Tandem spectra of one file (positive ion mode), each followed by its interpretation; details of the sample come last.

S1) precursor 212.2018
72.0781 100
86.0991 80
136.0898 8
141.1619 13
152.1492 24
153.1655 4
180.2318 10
Best ion formula, uncertain: C13H26NO+. Much of the strong signal is not assigned to this ion. Observed at 2014 s.

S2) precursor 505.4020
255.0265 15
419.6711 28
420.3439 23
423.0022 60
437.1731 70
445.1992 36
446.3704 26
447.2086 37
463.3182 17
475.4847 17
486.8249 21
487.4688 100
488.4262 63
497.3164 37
Best ion formula, uncertain: C30H53N2O4+. This scan alone may not settle the call. Much of the strong signal is not assigned to this ion. Observed at 2015 s.

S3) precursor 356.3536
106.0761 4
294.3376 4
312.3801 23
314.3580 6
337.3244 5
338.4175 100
Best ion formula, uncertain: C22H46NO2+. Much of the strong signal is not assigned to this ion. Observed at 2016 s.

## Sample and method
Organism: Homo sapiens
Instrument: LTQ Orbitrap Velos
Sample metadata: material: cells; treatment: viral protein NSP6 plasmid; time: 48 h; strain: HEK293T
Project: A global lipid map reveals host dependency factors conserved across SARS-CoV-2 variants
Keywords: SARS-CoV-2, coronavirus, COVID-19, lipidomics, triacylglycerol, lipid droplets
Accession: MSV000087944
